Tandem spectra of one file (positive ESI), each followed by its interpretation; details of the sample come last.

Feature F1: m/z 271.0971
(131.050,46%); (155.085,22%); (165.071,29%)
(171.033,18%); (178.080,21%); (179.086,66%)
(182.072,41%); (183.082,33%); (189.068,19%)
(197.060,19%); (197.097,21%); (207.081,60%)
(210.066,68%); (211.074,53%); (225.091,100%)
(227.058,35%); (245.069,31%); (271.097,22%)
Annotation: C16H15O4+; most likely C16H14O4 as [M+H]+. No structure assigned. Confidence 0.88. Retention time: 214 s.
Fragment ions: 271.097 precursor | 225.091 C15H13O2+ | 211.074 C14H11O2+ | 207.081 C15H11O+ | 197.097 C14H13O+ | 197.060 C13H9O2+ | 183.082 C13H11O+ | 179.086 C14H11+ | 165.071 C13H9+ | 155.085 C12H11+ | 131.050 C9H7O+

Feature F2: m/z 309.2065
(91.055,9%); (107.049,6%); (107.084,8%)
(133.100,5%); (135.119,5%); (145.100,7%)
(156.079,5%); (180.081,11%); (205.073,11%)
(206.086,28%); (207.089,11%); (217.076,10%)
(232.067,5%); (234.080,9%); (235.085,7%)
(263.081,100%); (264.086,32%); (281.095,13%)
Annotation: Ion formula probably C18H29O4+. This scan alone may not settle the call. Much of the strong signal is not assigned to this ion. Retention time: 247 s.

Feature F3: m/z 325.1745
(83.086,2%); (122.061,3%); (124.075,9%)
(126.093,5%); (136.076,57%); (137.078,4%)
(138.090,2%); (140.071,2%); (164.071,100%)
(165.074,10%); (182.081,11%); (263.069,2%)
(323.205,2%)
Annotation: Ion formula probably C16H25N2O5+. This spectrum alone may not be enough to confirm it. Confidence 0.50. Retention time: 195 s.
Fragment ions: 182.081 C9H12NO3+ | 164.071 C9H10NO2+ | 136.076 C8H10NO+ | 126.093 C7H12NO+ | 124.075 C7H10NO+

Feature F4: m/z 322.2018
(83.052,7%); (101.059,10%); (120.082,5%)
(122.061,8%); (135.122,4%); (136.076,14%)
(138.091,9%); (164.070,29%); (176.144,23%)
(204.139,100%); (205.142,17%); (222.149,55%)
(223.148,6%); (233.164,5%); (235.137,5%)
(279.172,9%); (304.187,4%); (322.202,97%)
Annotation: Ion formula probably C18H28NO4+. Confidence 0.66. Retention time: 192 s.
Possible structures for C18H27NO4 [M+H]+ (probability): CCCCCCC1=CC(=NOC(=O)CCCOC)C(C)=CC1=O (12%) | not listed (88%)
Fragment ions: 322.202 precursor | 223.148 C17H19+ | 222.149 C13H20NO2+ | 204.139 C13H18NO+ | 176.144 C12H18N+ | 164.070 C9H10NO2+ | 138.091 C8H12NO+ | 136.076 C8H10NO+ | 122.061 C7H8NO+ | 120.082 C8H10N+ | 101.059 C5H9O2+

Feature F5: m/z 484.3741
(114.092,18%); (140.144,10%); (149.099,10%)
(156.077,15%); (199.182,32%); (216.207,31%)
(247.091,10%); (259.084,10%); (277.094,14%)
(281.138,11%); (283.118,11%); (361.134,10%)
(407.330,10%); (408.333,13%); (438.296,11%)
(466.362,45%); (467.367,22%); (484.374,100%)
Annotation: Neutral losses: H2O to 466.362. Tentative formulas, best first: C26H50N3O5+ (63% of fragment height). The first would be C26H49N3O5 as [M+H]+. Under C26H50N3O5+: fragment formulas: 466.362 C26H48N3O4+, 407.330 C24H43N2O3+, 216.207 C11H26N3O+, 199.182 C11H23N2O+, 156.077 C6H10N3O2+, 140.144 C9H18N+, 114.092 C6H12NO+. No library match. Retention time: 241 s.

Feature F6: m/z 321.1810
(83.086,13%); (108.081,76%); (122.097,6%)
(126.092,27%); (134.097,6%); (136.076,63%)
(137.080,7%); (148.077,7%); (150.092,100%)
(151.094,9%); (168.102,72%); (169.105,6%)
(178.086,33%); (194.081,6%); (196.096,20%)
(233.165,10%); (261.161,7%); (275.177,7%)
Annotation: C17H25N2O4+; most likely C17H24N2O4 as [M+H]+. No structure assigned. This scan alone may not settle the call. Confidence 0.84. Retention time: 239 s.
Fragment ions: 275.177 C16H23N2O2+ | 261.161 C15H21N2O2+ | 233.165 C14H21N2O+ | 196.096 C10H14NO3+ | 194.081 C10H12NO3+ | 178.086 C10H12NO2+ | 168.102 C9H14NO2+ | 150.092 C9H12NO+ | 148.077 C9H10NO+ | 136.076 C8H10NO+ | 134.097 C9H12N+ | 126.092 C7H12NO+ | 122.097 C8H12N+ | 108.081 C7H10N+ | 83.086 C6H11+

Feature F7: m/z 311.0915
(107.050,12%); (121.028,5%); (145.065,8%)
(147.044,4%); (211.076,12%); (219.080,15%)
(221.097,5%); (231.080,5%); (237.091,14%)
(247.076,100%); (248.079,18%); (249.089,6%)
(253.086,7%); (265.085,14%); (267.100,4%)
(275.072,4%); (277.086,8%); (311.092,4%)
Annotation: C18H15O5+; most likely C18H14O5 as [M+H]+. No structure assigned. Confidence 0.88. Retention time: 210 s.
Fragment ions: 311.092 precursor | 275.072 C18H11O3+ | 267.100 C17H15O3+ | 265.085 C17H13O3+ | 253.086 C16H13O3+ | 247.076 C17H11O2+ | 237.091 C16H13O2+ | 231.080 C17H11O+ | 221.097 C16H13O+ | 219.080 C16H11O+ | 211.076 C14H11O2+ | 147.044 C9H7O2+ | 145.065 C10H9O+ | 121.028 C7H5O2+ | 107.050 C7H7O+

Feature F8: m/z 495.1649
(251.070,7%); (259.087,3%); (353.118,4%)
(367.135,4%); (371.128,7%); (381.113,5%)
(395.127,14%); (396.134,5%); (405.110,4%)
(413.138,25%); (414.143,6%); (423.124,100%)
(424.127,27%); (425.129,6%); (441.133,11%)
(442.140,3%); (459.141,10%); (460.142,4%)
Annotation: Ion formula probably C27H27O9+. Confidence 0.52. Retention time: 235 s.
Fragment ions: 441.133 C27H21O6+ | 423.124 C27H19O5+ | 413.138 C26H21O5+ | 405.110 C27H17O4+ | 395.127 C26H19O4+ | 381.113 C25H17O4+ | 371.128 C24H19O4+ | 353.118 C24H17O3+ | 251.070 C16H11O3+

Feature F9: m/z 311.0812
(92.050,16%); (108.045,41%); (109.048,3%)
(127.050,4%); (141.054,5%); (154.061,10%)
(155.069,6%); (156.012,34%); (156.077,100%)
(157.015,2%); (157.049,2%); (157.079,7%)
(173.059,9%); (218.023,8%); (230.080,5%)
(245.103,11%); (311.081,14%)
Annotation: [M+H]+ of C12H14N4O4S, probably Sulfadimethoxine, COc1cc(NS(=O)(=O)c2ccc(N)cc2)nc(OC)n1. Class: Benzene and substituted derivatives. Confidence 0.79. Retention time: 234 s.
Possible structures for C12H14N4O4S [M+H]+ (probability): Sulfadimethoxine, COc1cc(NS(=O)(=O)c2ccc(N)cc2)nc(OC)n1 (79%) | sulphamoprine, COc1cc(OC)nc(NS(=O)(=O)c2ccc(N)cc2)n1 (9%) | Sulfadoxine, COc1ncnc(NS(=O)(=O)c2ccc(N)cc2)c1OC (5%) | not listed (7%)
Fragment ions: 311.081 precursor | 245.103 C12H13N4O2+ | 218.023 C6H8N3O4S+ (*S(=O)(=O)Nc1cc(OC)nc(OC)n1) | 156.077 C6H10N3O2+ (*Nc1cc(OC)nc(OC)n1) | 156.012 C6H6NO2S+ (*S(=O)(=O)c1ccc(N)cc1) | 154.061 C6H8N3O2+ (*Nc1cc(OC)nc(OC)n1) | 108.045 C6H6NO+ | 92.050 C6H6N+ (*c1ccc(N)cc1)

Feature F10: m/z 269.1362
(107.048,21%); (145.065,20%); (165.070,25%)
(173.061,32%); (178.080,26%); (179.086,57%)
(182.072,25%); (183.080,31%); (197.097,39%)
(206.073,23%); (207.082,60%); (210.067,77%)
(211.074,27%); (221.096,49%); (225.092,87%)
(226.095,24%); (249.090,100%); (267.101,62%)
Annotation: Probably not a sample metabolite as such: calcium adduct ion, CaC12H25N2S+. Confidence 0.64. Retention time: 222 s.

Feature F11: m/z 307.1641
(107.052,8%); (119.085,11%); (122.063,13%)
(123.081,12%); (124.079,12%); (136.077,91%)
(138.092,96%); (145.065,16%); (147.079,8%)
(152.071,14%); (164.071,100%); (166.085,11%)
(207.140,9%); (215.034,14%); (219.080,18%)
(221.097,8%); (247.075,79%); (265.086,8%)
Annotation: Ion formula probably C16H23N2O4+. This scan alone may not settle the call. Confidence 0.74. Retention time: 209 s.
Fragment ions: 207.140 C13H19O2+ | 164.071 C9H10NO2+ | 152.071 C8H10NO2+ | 145.065 C10H9O+ | 138.092 C8H12NO+ | 136.077 C8H10NO+ | 123.081 C8H11O+ | 119.085 C9H11+

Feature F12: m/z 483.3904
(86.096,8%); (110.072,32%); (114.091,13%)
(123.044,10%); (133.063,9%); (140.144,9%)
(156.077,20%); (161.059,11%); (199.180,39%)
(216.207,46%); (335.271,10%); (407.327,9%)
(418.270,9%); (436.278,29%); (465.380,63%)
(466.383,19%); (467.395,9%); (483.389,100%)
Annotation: Neutral losses: H2O to 465.380. Tentative formulas, best first: C26H51N4O4+ (77% of fragment height). The first would be C26H50N4O4 as [M+H]+. Under C26H51N4O4+: peaks explained: 465.380 C26H49N4O3+, 407.327 C24H43N2O3+, 335.271 C20H35N2O2+, 216.207 C11H26N3O+, 199.180 C11H23N2O+, 156.077 C6H10N3O2+, 140.144 C9H18N+, 123.044 C7H7O2+, 114.091 C6H12NO+, 110.072 C5H8N3+, 86.096 C5H12N+. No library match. Retention time: 220 s.

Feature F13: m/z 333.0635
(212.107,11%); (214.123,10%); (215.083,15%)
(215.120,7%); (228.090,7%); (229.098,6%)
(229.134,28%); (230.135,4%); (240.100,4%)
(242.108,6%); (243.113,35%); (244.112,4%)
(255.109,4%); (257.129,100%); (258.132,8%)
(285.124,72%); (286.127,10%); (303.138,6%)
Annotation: Ion formula C12H14N4NaO4S+; adduct and structure open. Another ion of the same compound would help confirm this. Much of the strong signal is not assigned to this ion. Retention time: 236 s.

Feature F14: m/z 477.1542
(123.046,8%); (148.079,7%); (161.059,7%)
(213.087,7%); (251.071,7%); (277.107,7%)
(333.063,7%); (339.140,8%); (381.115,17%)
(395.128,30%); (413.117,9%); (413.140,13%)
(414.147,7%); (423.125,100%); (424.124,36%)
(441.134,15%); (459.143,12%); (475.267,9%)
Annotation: Ion formula probably C27H25O8+. Confidence 0.76. Retention time: 235 s.
Fragment ions: 459.143 C27H23O7+ | 441.134 C27H21O6+ | 423.125 C27H19O5+ | 413.140 C26H21O5+ | 395.128 C26H19O4+ | 381.115 C25H17O4+ | 339.140 C24H19O2+ | 333.063 C16H13O8+ | 277.107 C15H17O5+ | 251.071 C16H11O3+ | 161.059 C10H9O2+

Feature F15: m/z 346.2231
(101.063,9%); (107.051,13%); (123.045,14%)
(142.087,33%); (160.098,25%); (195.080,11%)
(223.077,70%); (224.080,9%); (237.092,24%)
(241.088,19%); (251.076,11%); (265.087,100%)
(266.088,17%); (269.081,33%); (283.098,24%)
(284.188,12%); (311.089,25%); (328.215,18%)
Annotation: Ion formula probably C17H32NO6+. This scan alone may not settle the call. Much of the strong signal is not assigned to this ion. Retention time: 192 s.

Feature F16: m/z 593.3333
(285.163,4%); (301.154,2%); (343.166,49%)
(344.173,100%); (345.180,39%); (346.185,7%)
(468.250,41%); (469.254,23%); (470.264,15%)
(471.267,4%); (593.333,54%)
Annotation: C33H45N4O6+; most likely C33H44N4O6 as [M+H]+. No structure assigned. Class: Tetrapyrroles and derivatives. Confidence 0.87. Retention time: 250 s.
Possible structures for C33H44N4O6 [M+H]+ (probability): CCC1=C(C)C(=O)NC1CC1=NC(=Cc2[nH]c(CC3NC(=O)C(CC)C3C)c(C)c2CCC(=O)O)C(CCC(=O)O)=C1C (in silico) (12%) | CCC=C(C)C(Cc1[nH]c(C=C2N=C(CC3NC(=O)C(C)=C3CC)C(C)=C2CCC(=O)O)c(CCC(=O)O)c1C)NC=O (4%) | not listed (84%)
Fragment ions: 593.333 precursor | 470.264 C26H36N3O5+ | 468.250 C26H34N3O5+ | 343.166 C19H23N2O4+

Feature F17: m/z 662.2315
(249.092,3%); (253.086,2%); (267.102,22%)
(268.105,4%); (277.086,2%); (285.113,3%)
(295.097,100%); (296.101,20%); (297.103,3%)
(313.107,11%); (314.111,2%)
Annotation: Tentative formulas, best first: C28H40NO17+ (95% of fragment height). The first would be C28H36O17 as [M+NH4]+. Under C28H40NO17+: fragment formulas: 313.107 C18H17O5+, 295.097 C18H15O4+, 267.102 C17H15O3+. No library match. Retention time: 223 s.

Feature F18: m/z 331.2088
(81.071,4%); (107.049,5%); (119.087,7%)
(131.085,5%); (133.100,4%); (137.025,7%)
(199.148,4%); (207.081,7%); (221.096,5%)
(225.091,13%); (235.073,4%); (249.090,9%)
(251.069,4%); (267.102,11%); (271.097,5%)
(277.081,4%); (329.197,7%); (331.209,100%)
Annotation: By mass alone: 81.071 C6H9+. No confident formula. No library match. Retention time: 231 s.

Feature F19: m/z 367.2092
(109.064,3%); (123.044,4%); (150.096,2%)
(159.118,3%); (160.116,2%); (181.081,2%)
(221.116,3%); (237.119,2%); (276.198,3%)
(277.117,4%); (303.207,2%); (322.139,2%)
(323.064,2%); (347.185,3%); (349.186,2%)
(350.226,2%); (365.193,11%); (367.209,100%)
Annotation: Ion formula probably C18H32NaO6+. This scan alone may not settle the call. Retention time: 245 s.

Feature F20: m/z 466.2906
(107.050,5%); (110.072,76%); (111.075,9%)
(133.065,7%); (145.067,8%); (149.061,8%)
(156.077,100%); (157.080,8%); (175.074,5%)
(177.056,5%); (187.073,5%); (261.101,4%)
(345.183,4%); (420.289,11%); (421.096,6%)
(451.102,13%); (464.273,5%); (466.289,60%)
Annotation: Ion formula probably C24H40N3O6+. Confidence 0.62. Retention time: 229 s.
Fragment ions: 466.289 precursor | 420.289 C23H38N3O4+ | 177.056 C10H9O3+ | 156.077 C6H10N3O2+ | 149.061 C9H9O2+ | 133.065 C9H9O+ | 110.072 C5H8N3+ | 107.050 C7H7O+

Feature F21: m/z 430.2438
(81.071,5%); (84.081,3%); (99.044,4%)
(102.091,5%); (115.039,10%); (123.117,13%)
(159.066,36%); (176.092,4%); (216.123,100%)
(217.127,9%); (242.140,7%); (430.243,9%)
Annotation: [M+H]+ of C21H35NO8, probably COC(=O)CCC(=O)OCCN1C(C)(C)CC(OC(=O)CCC(=O)OC)CC1(C)C. Class: Carboxylic acids and derivatives. Confidence 0.78. Retention time: 208 s.
Possible structures for C21H35NO8 [M+H]+ (probability): COC(=O)CCC(=O)OCCN1C(C)(C)CC(OC(=O)CCC(=O)OC)CC1(C)C (78%) | not listed (22%)
Fragment ions: 430.243 precursor | 242.140 C12H20NO4+ | 216.123 C10H18NO4+ | 176.092 C7H14NO4+ | 159.066 C7H11O4+ (*CCOC(=O)CCC(=O)OC) | 123.117 C9H15+ | 115.039 C5H7O3+ (*C(=O)CCC(=O)OC) | 102.091 C5H12NO+ | 99.044 C5H7O2+ | 81.071 C6H9+

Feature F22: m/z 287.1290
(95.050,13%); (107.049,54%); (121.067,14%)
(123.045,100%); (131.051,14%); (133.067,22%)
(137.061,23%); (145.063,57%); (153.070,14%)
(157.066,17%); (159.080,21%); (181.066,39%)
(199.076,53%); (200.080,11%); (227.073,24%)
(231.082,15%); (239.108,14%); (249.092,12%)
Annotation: Ion formula probably C17H19O4+. Confidence 0.60. Retention time: 207 s.
Fragment ions: 239.108 C16H15O2+ | 199.076 C13H11O2+ | 181.066 C13H9O+ | 159.080 C11H11O+ | 157.066 C11H9O+ | 153.070 C12H9+ | 137.061 C8H9O2+ | 131.051 C9H7O+ | 123.045 C7H7O2+ | 107.049 C7H7O+ | 95.050 C6H7O+

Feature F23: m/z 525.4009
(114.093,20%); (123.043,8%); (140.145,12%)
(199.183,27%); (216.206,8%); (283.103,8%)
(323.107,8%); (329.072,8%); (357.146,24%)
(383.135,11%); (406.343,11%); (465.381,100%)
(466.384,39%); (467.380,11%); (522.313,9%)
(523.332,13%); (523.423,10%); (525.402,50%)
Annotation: Neutral losses: C2H4O2 to 465.381. By mass alone: 140.145 C9H18N+, 114.093 C6H12NO+. No confident formula. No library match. Retention time: 247 s.

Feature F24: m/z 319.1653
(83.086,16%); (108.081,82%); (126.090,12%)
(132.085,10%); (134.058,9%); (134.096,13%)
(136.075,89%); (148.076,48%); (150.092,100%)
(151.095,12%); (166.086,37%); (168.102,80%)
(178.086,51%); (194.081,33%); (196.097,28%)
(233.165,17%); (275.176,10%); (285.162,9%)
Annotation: Ion formula probably C17H23N2O4+. Confidence 0.72. Retention time: 238 s.
Fragment ions: 275.176 C16H23N2O2+ | 233.165 C14H21N2O+ | 196.097 C10H14NO3+ | 194.081 C10H12NO3+ | 178.086 C10H12NO2+ | 168.102 C9H14NO2+ | 166.086 C9H12NO2+ | 150.092 C9H12NO+ | 148.076 C9H10NO+ | 136.075 C8H10NO+ | 134.096 C9H12N+ | 108.081 C7H10N+ | 83.086 C6H11+

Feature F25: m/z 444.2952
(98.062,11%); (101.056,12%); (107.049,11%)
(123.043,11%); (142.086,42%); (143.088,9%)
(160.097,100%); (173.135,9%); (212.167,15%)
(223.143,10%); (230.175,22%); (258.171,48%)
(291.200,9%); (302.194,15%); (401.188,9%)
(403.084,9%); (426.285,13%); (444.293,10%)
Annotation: Ion formula probably C23H42NO7+. This scan alone may not settle the call. Confidence 0.89. Retention time: 248 s.
Fragment ions: 444.293 precursor | 426.285 C23H40NO6+ | 258.171 C13H24NO4+ | 230.175 C12H24NO3+ | 212.167 C12H22NO2+ | 160.097 C7H14NO3+ | 142.086 C7H12NO2+ | 123.043 C7H7O2+ | 107.049 C7H7O+

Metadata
Organism or sample type: Ceratotherium simum simum
MS platform: maXis
Preparation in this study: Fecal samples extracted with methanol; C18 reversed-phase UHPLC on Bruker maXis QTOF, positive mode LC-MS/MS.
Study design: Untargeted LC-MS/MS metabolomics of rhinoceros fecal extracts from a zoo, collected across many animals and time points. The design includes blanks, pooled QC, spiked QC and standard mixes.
Sample metadata: material: feces; method: C18 UHPLC, Bruker maXis QTOF, positive mode; extract: methanol
Title: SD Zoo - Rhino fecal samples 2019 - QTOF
Tags: rhino, transition, fecal metabolome
MassIVE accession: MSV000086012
